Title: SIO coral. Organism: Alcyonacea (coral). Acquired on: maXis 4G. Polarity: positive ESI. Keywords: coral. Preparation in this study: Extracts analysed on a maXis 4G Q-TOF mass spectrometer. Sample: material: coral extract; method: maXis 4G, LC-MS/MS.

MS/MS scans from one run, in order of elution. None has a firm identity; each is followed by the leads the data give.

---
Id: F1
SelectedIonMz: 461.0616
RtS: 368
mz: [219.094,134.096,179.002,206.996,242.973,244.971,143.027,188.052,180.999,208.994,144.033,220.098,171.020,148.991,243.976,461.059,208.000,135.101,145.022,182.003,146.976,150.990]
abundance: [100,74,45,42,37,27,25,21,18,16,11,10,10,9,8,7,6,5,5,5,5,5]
[M+H]+ of C20H23Cl3N2O2S, probably Barbamide, COC(=CC(=O)N(C)C(Cc1ccccc1)c1nccs1)CC(C)C(Cl)(Cl)Cl.
Annotated peaks: m/z 461.059 precursor; m/z 206.996 C9H4ClN2O2+; m/z 188.052 C11H10NS+ (piece *C(Cc1ccccc1)c1nccs1); m/z 171.020 C8H8ClO2+; m/z 148.991 C6H7Cl2+; m/z 146.976 C6H5Cl2+; m/z 143.027 C5H7N2OS+; m/z 134.096 C9H12N+
Candidates for C20H23Cl3N2O2S [M+H]+, with the chance of each: Barbamide, COC(=CC(=O)N(C)C(Cc1ccccc1)c1nccs1)CC(C)C(Cl)(Cl)Cl: 0.74; other: 0.26

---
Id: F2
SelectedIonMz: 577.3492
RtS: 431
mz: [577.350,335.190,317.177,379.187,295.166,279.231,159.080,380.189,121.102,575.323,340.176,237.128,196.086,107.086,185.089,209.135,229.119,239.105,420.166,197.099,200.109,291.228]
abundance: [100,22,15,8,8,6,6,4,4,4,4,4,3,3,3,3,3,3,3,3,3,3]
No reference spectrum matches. Formula: undetermined. Low-mass fragments fit 107.086 C8H11+.

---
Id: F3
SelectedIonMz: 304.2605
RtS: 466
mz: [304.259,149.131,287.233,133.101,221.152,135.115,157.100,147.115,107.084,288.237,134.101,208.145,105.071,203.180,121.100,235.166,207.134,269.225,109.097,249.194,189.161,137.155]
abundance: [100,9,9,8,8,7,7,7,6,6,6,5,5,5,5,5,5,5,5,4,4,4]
Ion formula C18H35NNaO+; adduct and structure open. Another ion of the same compound would help confirm this.

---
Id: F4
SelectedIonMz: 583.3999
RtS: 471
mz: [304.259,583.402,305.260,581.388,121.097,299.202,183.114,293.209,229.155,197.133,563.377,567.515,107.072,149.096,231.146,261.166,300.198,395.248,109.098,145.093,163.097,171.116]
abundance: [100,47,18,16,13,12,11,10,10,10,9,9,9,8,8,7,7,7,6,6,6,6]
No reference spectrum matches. Formula: undetermined. Low-mass fragments fit 171.116 C13H15+, 149.096 C10H13O+.

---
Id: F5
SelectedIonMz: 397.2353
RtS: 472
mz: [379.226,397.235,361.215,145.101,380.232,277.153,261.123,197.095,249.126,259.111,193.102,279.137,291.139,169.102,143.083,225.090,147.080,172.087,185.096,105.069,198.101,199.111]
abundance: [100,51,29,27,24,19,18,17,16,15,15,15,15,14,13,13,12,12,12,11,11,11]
Best ion formula, uncertain: C25H33O4+.
Annotated peaks: m/z 397.235 precursor; m/z 379.226 C25H31O3+ (loss of H2O); m/z 361.215 C25H29O2+ (loss of 2 H2O); m/z 279.137 C19H19O2+; m/z 249.126 C18H17O+; m/z 225.090 C15H13O2+; m/z 199.111 C14H15O+; m/z 197.095 C14H13O+; m/z 185.096 C13H13O+; m/z 172.087 C12H12O+•; m/z 147.080 C10H11O+; m/z 145.101 C11H13+; m/z 105.069 C8H9+

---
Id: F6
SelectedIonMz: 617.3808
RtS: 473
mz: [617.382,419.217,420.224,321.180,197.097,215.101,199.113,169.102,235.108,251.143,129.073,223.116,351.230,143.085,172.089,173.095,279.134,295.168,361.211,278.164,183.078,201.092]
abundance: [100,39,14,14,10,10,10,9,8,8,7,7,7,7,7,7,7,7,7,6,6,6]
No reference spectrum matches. Formula: undetermined. Low-mass fragments fit 143.085 C11H11+.

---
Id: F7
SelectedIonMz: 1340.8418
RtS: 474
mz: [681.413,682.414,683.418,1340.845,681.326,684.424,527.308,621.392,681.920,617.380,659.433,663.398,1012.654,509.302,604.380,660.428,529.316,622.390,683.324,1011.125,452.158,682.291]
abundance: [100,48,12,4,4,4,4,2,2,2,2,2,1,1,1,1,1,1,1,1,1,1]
Best ion formula, uncertain: C84H116NaO12+. What was isolated is the M+1 isotope of that ion.

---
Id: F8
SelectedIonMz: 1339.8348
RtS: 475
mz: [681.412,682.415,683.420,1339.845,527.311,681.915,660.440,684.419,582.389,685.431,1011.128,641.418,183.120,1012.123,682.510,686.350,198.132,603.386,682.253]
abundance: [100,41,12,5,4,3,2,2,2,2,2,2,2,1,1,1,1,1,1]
Ion formula C84H116NaO12+; adduct and structure open. Much of the strong signal is not assigned to this ion.

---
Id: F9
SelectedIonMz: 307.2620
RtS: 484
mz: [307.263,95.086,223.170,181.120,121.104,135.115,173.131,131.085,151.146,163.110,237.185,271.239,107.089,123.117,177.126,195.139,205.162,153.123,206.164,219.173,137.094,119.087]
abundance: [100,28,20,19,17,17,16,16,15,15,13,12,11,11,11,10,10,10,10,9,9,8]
Ion formula C20H35O2+; adduct and structure open.

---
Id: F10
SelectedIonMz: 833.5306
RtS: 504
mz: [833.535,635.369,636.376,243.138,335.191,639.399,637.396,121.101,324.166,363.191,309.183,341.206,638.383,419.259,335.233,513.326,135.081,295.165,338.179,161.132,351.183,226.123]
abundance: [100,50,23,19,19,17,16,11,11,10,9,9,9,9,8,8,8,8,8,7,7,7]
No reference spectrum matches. Formula: undetermined. Low-mass fragments fit 161.132 C12H17+, 121.101 C9H13+.

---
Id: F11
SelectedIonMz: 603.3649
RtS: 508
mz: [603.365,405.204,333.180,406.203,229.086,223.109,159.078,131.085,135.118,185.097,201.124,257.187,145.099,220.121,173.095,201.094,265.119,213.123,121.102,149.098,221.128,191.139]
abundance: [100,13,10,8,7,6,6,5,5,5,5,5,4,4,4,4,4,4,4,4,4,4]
Best ion formula, uncertain: C36H52NaO6+.
Annotated peaks: m/z 603.365 precursor; m/z 333.180 C21H26NaO2+; m/z 265.119 C16H18NaO2+; m/z 257.187 C16H26NaO+; m/z 229.086 C14H13O3+; m/z 223.109 C14H16NaO+; m/z 201.124 C12H18NaO+; m/z 191.139 C11H20NaO+; m/z 173.095 C12H13O+; m/z 159.078 C9H12NaO+; m/z 131.085 C10H11+; m/z 121.102 C9H13+

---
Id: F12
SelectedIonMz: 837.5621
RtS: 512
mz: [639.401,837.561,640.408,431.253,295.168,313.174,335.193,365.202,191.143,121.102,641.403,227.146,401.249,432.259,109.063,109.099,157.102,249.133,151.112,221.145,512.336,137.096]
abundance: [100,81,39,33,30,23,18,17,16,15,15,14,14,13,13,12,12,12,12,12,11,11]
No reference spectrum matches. Formula: undetermined. Low-mass fragments fit 157.102 C12H13+, 151.112 C10H15O+, 137.096 C9H13O+.

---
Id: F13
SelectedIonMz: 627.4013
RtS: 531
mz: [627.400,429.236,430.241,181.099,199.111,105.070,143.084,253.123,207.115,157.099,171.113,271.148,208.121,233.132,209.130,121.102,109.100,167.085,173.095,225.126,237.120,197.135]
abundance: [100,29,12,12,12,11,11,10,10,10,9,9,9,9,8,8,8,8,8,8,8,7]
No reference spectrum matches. Formula: undetermined. Low-mass fragments fit 143.084 C11H11+, 121.102 C9H13+, 109.100 C8H13+, 105.070 C8H9+.

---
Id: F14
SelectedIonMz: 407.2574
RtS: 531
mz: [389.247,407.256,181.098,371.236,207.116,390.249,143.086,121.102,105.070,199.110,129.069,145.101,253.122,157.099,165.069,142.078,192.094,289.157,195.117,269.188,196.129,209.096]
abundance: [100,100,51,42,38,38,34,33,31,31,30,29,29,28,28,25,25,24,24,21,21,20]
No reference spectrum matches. Formula: undetermined. Neutral losses: H2O to 389.247, 2 H2O to 371.236. Low-mass fragments fit 145.101 C11H13+, 143.086 C11H11+, 129.069 C10H9+, 105.070 C8H9+.

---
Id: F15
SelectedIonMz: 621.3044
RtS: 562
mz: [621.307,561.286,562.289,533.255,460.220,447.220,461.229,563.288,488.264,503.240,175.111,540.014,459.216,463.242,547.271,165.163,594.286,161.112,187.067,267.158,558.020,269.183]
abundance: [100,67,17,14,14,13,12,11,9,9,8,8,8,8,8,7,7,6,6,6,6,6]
Best ion formula, uncertain: C37H41N4O5+. Likely class: Tetrapyrroles and derivatives. A better scan would help confirm this.
Annotated peaks: m/z 621.307 precursor; m/z 561.286 C35H37N4O3+ (loss of C2H4O2); m/z 547.271 C34H35N4O3+ (loss of C3H6O2); m/z 533.255 C33H33N4O3+ (loss of C4H8O2); m/z 503.240 C29H33N3O5+•; m/z 488.264 C30H36N2O4+•; m/z 460.220 C27H30N3O4+; m/z 447.220 C31H29NO2+•; m/z 267.158 C15H23O4+; m/z 175.111 C12H15O+; m/z 165.163 C12H21+
Candidates, with the chance of each: C=Cc1c(C)c2cc3nc(c4c5[nH]c(cc6nc(cc1[nH]2)C(C)=C6CC)c(C)c5C(=C)C4(O)C(=O)OC)C(CCC(=O)OCC)C3 as [M+H]+: 0.27; C=Cc1c(C)c2cc3nc(c(CC(=O)OC)c4nc(cc5[nH]c(cc1[nH]2)c(C)c5CC)C(C)=C4C(=O)OC)C(CCC(=O)OC)C3C as [M+H-H2O]+: 0.03; other: 0.70

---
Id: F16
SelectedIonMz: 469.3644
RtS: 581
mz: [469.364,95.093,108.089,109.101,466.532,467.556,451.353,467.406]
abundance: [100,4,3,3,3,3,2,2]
Ion formula C29H50NaO3+; adduct and structure open. Another ion of the same compound would help confirm this.

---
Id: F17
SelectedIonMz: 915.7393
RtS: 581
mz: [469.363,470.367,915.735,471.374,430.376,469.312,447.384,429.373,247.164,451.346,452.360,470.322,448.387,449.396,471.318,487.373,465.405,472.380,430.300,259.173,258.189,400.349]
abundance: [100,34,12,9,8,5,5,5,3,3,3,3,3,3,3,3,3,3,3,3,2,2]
Best ion formula, uncertain: C58H100NaO6+.
Annotated peaks: m/z 915.735 precursor; m/z 469.363 C29H50NaO3+; m/z 447.384 C29H51O3+; m/z 429.373 C29H49O2+

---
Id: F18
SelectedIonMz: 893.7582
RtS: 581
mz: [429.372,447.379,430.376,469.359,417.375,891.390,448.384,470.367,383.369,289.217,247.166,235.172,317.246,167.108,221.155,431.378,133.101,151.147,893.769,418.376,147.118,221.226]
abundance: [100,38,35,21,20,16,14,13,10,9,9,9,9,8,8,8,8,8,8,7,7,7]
Best ion formula, uncertain: C58H101O6+.

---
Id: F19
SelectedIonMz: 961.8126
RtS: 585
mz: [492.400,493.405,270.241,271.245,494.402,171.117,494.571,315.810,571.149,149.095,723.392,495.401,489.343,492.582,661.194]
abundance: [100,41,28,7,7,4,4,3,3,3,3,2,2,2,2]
[2M+Na]+ of C28H55NO4; a weak lead is 2-[dodecanoyl(2-hydroxyethyl)amino]ethyl dodecanoate, CCCCCCCCCCCC(=O)OCCN(CCO)C(=O)CCCCCCCCCCC or something close to it. Another ion of the same compound would help confirm this.
Annotated peaks: m/z 494.402 C26H56NO7+; m/z 492.400 C28H55NNaO4+; m/z 270.241 C16H32NO2+

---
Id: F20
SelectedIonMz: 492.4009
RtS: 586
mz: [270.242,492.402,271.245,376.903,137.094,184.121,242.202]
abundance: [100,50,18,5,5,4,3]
[M+Na]+ of C28H55NO4; a weak lead is 2-[dodecanoyl(2-hydroxyethyl)amino]ethyl dodecanoate, CCCCCCCCCCCC(=O)OCCN(CCO)C(=O)CCCCCCCCCCC or something close to it.
Annotated peaks: m/z 492.402 precursor; m/z 270.242 C16H32NO2+; m/z 137.094 C7H14NaO+
Candidates for C28H55NO4 [M+Na]+, with the chance of each: 2-[dodecanoyl(2-hydroxyethyl)amino]ethyl dodecanoate, CCCCCCCCCCCC(=O)OCCN(CCO)C(=O)CCCCCCCCCCC: 0.53; other: 0.47

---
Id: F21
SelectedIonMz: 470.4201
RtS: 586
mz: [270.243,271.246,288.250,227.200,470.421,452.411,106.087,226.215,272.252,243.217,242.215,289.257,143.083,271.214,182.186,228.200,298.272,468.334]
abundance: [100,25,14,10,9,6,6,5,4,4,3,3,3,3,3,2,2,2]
[M+H]+ of C28H55NO4; a weak lead is 2-[dodecanoyl(2-hydroxyethyl)amino]ethyl dodecanoate, CCCCCCCCCCCC(=O)OCCN(CCO)C(=O)CCCCCCCCCCC or something close to it. Likely class: Fatty Acyls. A better scan would help confirm this.
Annotated peaks: m/z 470.421 precursor; m/z 270.243 C16H32NO2+; m/z 227.200 C14H27O2+; m/z 226.215 C14H28NO+; m/z 106.087 C4H12NO2+
Candidates for C28H55NO4 [M+H]+, with the chance of each: 2-[dodecanoyl(2-hydroxyethyl)amino]ethyl dodecanoate, CCCCCCCCCCCC(=O)OCCN(CCO)C(=O)CCCCCCCCCCC: 0.62; other: 0.38

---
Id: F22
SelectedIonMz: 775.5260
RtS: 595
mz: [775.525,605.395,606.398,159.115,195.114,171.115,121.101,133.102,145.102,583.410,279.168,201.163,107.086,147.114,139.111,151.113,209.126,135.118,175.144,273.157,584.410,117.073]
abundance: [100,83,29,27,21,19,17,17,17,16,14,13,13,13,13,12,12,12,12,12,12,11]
Best ion formula, uncertain: C45H76O8P+.
